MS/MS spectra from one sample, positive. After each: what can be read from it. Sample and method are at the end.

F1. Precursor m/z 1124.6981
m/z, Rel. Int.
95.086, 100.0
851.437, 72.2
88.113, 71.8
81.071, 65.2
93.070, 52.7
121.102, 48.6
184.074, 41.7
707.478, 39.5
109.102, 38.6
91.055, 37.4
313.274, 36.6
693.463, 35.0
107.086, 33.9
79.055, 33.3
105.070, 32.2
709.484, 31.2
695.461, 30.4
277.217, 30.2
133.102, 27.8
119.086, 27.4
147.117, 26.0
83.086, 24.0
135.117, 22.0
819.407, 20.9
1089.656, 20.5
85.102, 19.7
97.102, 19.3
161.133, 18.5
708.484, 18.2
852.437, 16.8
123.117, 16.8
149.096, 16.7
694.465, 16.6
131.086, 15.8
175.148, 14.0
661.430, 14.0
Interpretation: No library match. Formula: undetermined. By mass alone: 121.102 C9H13+, 109.102 C8H13+, 107.086 C8H11+, 95.086 C7H11+, 93.070 C7H9+, 91.055 C7H7+, 88.113 C5H14N+, 81.071 C6H9+. Elutes at 13.6 min.

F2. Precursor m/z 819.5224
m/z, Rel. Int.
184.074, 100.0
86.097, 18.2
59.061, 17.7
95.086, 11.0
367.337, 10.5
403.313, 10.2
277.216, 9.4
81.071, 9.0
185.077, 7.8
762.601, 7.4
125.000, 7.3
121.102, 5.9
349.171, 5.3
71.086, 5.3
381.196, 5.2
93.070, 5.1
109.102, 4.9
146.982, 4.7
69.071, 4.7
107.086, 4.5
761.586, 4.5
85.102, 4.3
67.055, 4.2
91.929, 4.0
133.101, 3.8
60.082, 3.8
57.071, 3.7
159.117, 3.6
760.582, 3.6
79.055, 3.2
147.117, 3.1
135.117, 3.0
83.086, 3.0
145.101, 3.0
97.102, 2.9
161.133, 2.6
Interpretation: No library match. Formula: undetermined. By mass alone: 121.102 C9H13+, 95.086 C7H11+, 93.070 C7H9+, 86.097 C5H12N+, 81.071 C6H9+, 71.086 C5H11+, 59.061 C2H7N2+. Elutes at 13.6 min.

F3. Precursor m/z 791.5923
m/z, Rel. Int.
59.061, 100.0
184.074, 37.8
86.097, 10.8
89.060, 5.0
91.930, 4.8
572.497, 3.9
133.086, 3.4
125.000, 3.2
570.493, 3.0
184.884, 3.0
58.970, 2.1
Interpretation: Ion formula probably C42H84N2O9P+. Another ion of the same compound would help confirm this. Elutes at 7.9 min.

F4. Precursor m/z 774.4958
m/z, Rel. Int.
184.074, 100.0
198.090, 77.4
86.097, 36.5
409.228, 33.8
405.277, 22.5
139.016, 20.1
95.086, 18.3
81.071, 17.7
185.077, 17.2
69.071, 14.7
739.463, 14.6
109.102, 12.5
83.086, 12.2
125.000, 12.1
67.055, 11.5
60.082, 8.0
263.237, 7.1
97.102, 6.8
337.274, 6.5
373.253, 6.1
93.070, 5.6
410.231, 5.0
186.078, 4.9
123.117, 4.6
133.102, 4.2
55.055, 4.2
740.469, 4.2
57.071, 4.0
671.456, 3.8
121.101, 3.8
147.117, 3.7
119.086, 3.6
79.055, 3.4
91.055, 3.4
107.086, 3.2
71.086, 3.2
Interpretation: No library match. Formula: undetermined. Neutral losses: H2O + NH3 to 739.463. By mass alone: 109.102 C8H13+, 95.086 C7H11+, 86.097 C5H12N+, 83.086 C6H11+, 81.071 C6H9+, 69.071 C5H9+, 67.055 C5H7+, 60.082 C3H10N+. Elutes at 12.9 min.

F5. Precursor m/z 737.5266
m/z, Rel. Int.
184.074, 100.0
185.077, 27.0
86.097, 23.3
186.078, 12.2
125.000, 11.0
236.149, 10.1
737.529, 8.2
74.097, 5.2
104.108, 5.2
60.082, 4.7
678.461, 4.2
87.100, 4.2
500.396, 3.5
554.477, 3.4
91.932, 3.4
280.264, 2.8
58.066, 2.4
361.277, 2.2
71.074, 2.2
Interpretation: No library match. Formula: undetermined. By mass alone: 104.108 C5H14NO+, 86.097 C5H12N+, 74.097 C4H12N+. Elutes at 13.0 min.

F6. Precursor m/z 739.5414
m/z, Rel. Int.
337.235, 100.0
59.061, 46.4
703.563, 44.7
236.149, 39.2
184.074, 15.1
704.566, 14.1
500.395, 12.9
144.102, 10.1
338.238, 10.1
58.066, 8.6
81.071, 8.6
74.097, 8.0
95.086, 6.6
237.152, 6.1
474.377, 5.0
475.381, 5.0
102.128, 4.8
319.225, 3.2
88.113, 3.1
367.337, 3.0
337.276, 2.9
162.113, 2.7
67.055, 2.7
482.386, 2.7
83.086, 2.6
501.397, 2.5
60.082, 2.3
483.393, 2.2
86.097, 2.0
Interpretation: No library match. Formula: undetermined. By mass alone: 95.086 C7H11+, 81.071 C6H9+, 74.097 C4H12N+, 59.061 C2H7N2+, 58.066 C3H8N+. Elutes at 13.5 min.

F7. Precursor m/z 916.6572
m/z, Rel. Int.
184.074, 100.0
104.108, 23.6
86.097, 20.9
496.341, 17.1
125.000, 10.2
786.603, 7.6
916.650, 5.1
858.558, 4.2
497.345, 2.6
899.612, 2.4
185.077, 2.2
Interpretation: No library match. Formula: undetermined. By mass alone: 104.108 C5H14NO+, 86.097 C5H12N+. Elutes at 13.1 min.

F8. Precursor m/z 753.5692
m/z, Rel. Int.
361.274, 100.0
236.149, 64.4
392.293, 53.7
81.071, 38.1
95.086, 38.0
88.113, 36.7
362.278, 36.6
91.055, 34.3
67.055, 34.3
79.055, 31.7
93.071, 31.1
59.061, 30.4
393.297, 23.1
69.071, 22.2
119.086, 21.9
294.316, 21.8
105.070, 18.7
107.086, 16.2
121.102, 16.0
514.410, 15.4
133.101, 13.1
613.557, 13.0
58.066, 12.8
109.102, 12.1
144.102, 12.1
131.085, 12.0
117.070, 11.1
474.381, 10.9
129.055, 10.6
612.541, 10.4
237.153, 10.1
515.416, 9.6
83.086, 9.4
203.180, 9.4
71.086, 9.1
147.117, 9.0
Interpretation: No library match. Formula: undetermined. By mass alone: 95.086 C7H11+, 93.071 C7H9+, 91.055 C7H7+, 88.113 C5H14N+, 81.071 C6H9+, 79.055 C6H7+, 67.055 C5H7+, 59.061 C2H7N2+. Elutes at 13.3 min.

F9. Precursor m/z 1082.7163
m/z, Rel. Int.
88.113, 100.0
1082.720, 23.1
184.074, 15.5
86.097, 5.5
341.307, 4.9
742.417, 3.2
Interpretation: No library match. Formula: undetermined. By mass alone: 88.113 C5H14N+, 86.097 C5H12N+. Elutes at 12.8 min.

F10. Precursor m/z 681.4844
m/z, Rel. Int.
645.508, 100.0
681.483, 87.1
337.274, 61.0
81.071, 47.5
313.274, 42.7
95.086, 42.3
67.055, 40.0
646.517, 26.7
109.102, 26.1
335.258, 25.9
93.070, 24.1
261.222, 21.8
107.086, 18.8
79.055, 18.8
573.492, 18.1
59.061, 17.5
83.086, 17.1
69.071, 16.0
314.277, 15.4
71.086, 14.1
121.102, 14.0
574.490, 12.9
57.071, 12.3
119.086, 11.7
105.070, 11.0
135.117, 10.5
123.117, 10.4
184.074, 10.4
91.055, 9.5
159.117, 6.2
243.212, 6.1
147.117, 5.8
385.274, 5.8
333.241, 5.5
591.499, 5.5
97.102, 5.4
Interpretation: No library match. Formula: undetermined. Neutral losses: HCl to 645.508. By mass alone: 109.102 C8H13+, 107.086 C8H11+, 95.086 C7H11+, 93.070 C7H9+, 81.071 C6H9+, 79.055 C6H7+, 67.055 C5H7+, 59.061 C2H7N2+. Elutes at 12.8 min.

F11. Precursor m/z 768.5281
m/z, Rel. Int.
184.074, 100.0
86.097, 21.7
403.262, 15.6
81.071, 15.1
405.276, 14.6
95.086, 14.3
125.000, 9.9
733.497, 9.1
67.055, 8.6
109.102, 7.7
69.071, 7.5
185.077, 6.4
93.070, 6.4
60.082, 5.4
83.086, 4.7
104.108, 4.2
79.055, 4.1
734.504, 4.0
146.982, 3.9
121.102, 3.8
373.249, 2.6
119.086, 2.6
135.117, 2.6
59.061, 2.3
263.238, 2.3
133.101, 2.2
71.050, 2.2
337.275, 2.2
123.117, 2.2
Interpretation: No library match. Formula: undetermined. By mass alone: 109.102 C8H13+, 95.086 C7H11+, 93.070 C7H9+, 86.097 C5H12N+, 81.071 C6H9+, 69.071 C5H9+, 67.055 C5H7+, 60.082 C3H10N+. Elutes at 12.0 min.

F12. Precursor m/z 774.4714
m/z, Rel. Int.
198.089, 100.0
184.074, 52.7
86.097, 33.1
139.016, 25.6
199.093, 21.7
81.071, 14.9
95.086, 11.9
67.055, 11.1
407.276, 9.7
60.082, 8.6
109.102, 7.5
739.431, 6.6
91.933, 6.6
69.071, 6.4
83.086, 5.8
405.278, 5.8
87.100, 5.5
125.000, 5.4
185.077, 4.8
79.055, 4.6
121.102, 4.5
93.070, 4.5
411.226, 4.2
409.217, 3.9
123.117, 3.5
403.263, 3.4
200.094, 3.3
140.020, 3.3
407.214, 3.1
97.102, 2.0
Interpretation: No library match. Formula: undetermined. By mass alone: 109.102 C8H13+, 95.086 C7H11+, 86.097 C5H12N+, 83.086 C6H11+, 81.071 C6H9+, 69.071 C5H9+, 67.055 C5H7+, 60.082 C3H10N+. Elutes at 12.5 min.

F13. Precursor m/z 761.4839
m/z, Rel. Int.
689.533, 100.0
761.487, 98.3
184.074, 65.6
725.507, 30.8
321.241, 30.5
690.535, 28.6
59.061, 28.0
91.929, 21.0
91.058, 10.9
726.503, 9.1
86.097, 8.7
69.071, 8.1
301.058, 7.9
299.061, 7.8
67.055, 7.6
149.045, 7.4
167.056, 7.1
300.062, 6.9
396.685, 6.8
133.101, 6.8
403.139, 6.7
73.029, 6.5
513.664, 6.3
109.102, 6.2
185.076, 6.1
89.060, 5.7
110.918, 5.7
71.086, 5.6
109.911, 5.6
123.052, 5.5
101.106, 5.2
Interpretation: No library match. Formula: undetermined. Neutral losses: HCl to 725.507. By mass alone: 109.102 C8H13+, 89.060 C4H9O2+, 86.097 C5H12N+, 73.029 C3H5O2+, 71.086 C5H11+, 69.071 C5H9+, 67.055 C5H7+, 59.061 C2H7N2+. Elutes at 10.7 min.

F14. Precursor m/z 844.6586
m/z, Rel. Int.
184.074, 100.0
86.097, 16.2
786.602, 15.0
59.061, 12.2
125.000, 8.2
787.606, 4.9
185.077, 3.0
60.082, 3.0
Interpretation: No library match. Formula: undetermined. By mass alone: 86.097 C5H12N+, 59.061 C2H7N2+. Elutes at 13.4 min.

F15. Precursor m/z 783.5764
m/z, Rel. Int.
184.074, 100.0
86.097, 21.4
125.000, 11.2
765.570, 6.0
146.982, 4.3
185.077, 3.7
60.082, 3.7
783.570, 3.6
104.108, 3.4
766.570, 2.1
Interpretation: A weak lead: SM 37:1;O2, C42H85N2O6P, [M+K]+. Another ion of the same compound would help confirm this. Elutes at 13.2 min.

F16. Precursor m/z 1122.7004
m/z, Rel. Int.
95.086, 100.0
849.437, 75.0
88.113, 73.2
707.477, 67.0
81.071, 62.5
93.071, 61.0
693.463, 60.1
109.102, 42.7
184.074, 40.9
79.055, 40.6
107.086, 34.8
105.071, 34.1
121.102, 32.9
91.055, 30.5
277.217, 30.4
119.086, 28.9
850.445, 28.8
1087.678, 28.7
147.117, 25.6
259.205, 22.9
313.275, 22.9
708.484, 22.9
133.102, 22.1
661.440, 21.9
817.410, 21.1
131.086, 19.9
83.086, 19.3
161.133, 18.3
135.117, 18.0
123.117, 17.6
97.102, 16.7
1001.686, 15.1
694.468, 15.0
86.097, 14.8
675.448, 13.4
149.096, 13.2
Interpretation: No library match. Formula: undetermined. By mass alone: 109.102 C8H13+, 107.086 C8H11+, 105.071 C8H9+, 95.086 C7H11+, 93.071 C7H9+, 88.113 C5H14N+, 81.071 C6H9+, 79.055 C6H7+. Elutes at 13.7 min.

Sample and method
Organism: Homo sapiens
Acquired on: Q-Exactive
Study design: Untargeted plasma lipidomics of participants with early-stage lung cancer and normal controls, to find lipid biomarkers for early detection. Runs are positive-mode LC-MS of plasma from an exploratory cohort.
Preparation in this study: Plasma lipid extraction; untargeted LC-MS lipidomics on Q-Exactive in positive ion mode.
Method: positive mode LC-MS, Q-Exactive
Material: plasma
Clinical group: normal control
Study: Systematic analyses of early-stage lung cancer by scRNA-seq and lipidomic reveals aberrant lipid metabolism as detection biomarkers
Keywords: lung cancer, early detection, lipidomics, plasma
